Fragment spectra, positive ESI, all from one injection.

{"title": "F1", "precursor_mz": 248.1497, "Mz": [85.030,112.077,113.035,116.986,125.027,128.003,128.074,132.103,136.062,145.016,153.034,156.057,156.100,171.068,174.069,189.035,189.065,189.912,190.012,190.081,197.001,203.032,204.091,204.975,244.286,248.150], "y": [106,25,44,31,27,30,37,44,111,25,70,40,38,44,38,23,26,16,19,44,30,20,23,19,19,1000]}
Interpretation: Best ion formula, uncertain: C11H22NO5+. This spectrum alone may not be enough to confirm it. RT = 27 s

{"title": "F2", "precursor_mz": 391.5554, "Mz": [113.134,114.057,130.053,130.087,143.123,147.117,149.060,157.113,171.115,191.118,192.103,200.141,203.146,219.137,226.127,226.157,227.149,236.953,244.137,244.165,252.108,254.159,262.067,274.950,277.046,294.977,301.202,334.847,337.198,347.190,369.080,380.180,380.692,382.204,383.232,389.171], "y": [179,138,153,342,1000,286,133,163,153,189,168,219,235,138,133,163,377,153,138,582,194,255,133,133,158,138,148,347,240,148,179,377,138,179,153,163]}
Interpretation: By mass alone: 147.117 C11H15+, 130.087 C6H12NO2+. RT = 209 s

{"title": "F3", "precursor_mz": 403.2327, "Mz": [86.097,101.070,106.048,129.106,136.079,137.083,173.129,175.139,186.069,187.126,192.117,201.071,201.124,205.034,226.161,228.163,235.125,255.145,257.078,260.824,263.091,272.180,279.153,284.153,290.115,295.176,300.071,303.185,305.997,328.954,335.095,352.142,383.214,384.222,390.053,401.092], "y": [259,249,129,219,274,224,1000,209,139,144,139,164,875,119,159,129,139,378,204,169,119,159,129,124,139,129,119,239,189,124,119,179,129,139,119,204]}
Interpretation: By mass alone: 101.070 C4H9N2O+, 86.097 C5H12N+. Often a marker: 86.097 (leucine or isoleucine immonium); isomers are possible. RT = 230 s

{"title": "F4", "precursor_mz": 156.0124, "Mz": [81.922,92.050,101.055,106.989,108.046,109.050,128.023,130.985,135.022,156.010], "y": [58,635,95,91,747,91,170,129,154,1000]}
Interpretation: Best ion formula, uncertain: C6H6NO2S+. Possibly formed in the source. RT = 237 s

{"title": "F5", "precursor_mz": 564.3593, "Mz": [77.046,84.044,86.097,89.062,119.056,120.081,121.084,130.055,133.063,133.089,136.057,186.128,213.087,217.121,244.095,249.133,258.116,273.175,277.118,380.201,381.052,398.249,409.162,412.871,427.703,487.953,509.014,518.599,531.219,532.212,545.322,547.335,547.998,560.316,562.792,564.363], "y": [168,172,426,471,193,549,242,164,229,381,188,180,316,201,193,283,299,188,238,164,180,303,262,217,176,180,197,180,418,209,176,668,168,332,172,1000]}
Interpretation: Mass differences fit NH3 to 547.335. By mass alone: 120.081 C8H10N+, 86.097 C5H12N+. Often a marker: 120.081 (phenylalanine immonium), 86.097 (leucine or isoleucine immonium); isomers are possible. RT = 249 s

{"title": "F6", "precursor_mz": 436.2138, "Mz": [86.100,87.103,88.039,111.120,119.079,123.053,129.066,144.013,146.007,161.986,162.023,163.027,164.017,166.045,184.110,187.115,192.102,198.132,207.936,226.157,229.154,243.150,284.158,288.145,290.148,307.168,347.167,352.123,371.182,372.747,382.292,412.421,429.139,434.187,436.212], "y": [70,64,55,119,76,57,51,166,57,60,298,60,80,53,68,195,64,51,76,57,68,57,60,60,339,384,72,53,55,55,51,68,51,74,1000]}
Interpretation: Likely formula C18H33N3O7S ([M+H]+, ion C18H34N3O7S+). Likely class: Carboxylic acids and derivatives. This scan alone may not settle the call. (p = 0.77). RT = 257 s.
Annotated peaks: 88.039 = C3H6NO2+; 129.066 = C5H9N2O2+; 144.013 = CH6NO7+; 161.986 = C4H4NO4S+; 162.023 = C5H8NO3S+; 164.017 = C8H6NOS+; 187.115 = C10H19OS+; 192.102 = C11H14NO2+; 198.132 = C11H20NS+; 229.154 = C11H21N2O3+; 243.150 = C15H19N2O+; 288.145 = C13H22NO6+; 307.168 = C13H27N2O4S+; 371.182 = C17H27N2O7+ (CH7NS lost); 436.212 = precursor

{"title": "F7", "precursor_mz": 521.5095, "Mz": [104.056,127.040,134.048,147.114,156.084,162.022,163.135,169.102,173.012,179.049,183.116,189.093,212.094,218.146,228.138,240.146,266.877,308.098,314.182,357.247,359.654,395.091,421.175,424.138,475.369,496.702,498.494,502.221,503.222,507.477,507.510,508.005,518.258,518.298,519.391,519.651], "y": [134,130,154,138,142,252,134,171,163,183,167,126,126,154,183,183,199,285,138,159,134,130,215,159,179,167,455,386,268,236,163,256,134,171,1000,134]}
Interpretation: By mass alone: 169.102 C13H13+, 127.040 C6H7O3+. RT = 261 s

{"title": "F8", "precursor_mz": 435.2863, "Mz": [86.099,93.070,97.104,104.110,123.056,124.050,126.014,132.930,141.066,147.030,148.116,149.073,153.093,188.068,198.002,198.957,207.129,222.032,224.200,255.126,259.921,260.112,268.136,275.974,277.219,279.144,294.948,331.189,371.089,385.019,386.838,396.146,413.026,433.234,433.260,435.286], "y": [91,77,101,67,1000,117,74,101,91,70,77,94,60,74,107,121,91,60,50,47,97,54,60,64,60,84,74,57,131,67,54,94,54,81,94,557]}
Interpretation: Best ion formula, uncertain: C27H40NaO3+. Another ion of the same compound would help confirm this. Some main peaks are unassigned, so the spectrum may be mixed. RT = 310 s

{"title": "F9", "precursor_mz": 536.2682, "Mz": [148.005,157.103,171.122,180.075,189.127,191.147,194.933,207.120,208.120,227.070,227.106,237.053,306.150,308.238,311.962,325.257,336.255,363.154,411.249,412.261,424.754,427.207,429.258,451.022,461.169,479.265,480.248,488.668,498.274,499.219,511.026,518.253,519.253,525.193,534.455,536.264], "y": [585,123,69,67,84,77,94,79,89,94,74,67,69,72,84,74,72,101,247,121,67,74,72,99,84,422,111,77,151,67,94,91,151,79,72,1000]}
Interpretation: Best ion formula, uncertain: C26H43NNaO7S+. This scan alone may not settle the call. RT = 311 s

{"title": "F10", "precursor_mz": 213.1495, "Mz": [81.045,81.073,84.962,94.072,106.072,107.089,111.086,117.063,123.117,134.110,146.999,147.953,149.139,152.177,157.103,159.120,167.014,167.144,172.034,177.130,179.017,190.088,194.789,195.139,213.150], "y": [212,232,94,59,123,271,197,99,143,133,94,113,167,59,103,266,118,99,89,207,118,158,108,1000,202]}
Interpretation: Likely formula C12H20O3 ([M+H]+, ion C12H21O3+). RT = 350 s

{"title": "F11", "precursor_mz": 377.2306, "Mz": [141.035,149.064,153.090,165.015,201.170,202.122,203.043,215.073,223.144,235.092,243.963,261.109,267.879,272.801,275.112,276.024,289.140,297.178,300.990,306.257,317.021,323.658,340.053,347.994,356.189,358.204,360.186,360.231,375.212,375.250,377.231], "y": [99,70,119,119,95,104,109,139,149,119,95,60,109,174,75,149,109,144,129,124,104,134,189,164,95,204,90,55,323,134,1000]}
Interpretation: Best ion formula, uncertain: C20H34NaO5+. Some main peaks are unassigned, so the spectrum may be mixed. RT = 353 s

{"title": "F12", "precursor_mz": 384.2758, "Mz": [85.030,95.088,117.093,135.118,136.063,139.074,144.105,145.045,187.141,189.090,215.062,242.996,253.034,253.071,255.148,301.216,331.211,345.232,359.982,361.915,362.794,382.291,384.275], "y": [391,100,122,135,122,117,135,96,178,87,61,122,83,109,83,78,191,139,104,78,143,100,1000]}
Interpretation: By mass alone: 135.118 C10H15+, 85.030 C4H5O2+. RT = 373 s

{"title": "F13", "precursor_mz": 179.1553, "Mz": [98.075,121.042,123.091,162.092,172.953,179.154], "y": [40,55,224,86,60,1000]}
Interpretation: Best ion formula, uncertain: C11H19N2+. This scan alone may not settle the call. RT = 385 s

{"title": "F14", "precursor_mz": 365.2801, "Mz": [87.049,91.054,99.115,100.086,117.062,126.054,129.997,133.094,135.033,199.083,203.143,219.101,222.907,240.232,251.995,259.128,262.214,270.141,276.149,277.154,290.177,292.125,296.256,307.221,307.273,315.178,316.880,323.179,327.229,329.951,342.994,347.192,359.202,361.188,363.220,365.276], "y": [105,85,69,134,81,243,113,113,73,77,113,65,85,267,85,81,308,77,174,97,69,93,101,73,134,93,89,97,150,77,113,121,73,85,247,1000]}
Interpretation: By mass alone: 100.086 C4H10N3+, 91.054 C7H7+. Often a marker: 91.054 (benzyl or tropylium); isomers are possible. RT = 390 s

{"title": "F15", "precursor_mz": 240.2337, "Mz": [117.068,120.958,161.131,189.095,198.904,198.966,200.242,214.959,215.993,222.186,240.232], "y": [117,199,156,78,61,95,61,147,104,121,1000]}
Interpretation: Ion formula C15H30NO+; adduct and structure open. Possibly formed in the source. RT = 391 s

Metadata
Organism: Mus musculus
MS platform: maXis
Treatment: poly I:C, no Streptococcus
Material: colon
Study: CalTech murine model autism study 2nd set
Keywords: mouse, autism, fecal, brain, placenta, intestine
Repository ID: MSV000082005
